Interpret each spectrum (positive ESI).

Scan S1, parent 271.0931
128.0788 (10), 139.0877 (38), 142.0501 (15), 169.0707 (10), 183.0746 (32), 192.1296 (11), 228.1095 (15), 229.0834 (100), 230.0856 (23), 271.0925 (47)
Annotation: Tentative composition C11H15N2O6+. This scan alone may not settle the call. (p = 0.76). Retention time: 120 s.
Annotated peaks: 139.0877: C7H11N2O+ | 142.0501: C6H8NO3+ | 229.0834: C9H13N2O5+ | 271.0925: precursor

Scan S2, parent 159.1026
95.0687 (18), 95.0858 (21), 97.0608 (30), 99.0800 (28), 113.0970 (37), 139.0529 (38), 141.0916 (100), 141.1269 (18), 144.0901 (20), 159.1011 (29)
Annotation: Tentative composition C8H15O3+. Some main peaks are unassigned, so the spectrum may be mixed. Retention time: 100 s.

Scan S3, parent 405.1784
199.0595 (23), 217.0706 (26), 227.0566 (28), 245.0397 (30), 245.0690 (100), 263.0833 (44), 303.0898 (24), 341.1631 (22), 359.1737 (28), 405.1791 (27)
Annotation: Precursor loses CH2O2 to 359.1737, CH2O2 + H2O to 341.1631. No formula scored well. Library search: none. Retention time: 88 s.

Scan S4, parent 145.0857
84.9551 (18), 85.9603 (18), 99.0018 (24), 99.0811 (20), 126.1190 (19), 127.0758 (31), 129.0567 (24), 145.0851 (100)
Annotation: Ion formula C7H13O3+; adduct and structure open. Retention time: 111 s.

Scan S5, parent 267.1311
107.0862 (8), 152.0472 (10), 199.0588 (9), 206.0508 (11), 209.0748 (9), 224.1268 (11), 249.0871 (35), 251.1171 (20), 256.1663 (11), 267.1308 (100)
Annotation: Precursor loses HNCO to 224.1268. Low-mass fragments fit 107.0862 C8H11+. No formula scored well. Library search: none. Retention time: 85 s.

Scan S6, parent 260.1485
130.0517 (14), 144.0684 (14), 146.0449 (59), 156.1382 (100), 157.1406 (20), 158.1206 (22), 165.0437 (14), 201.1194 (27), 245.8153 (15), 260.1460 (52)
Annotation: No formula scored well. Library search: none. Retention time: 130 s.

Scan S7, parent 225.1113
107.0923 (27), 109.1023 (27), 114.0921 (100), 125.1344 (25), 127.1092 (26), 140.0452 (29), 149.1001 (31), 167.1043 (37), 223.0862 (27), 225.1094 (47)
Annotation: Low-mass fragments fit 125.1344 C9H17+, 109.1023 C8H13+. No formula scored well. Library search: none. Retention time: 90 s.

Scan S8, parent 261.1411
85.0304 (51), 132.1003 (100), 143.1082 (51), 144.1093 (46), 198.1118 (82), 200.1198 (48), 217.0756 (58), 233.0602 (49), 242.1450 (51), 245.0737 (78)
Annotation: Precursor loses C5H7NO3 to 132.1003. No formula scored well. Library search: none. Retention time: 98 s.

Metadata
Species: Homo sapiens
Mass spectrometer: maXis
Study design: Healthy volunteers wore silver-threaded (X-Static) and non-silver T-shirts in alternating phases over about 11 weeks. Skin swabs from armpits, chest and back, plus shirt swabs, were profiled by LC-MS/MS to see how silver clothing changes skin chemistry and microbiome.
Sample: clinical group: healthy; material: skin swab, lower back; time: Week 8; method: reverse phase C18, positive ESI, Maxis Impact II
Title: Lululemon clothes study
MassIVE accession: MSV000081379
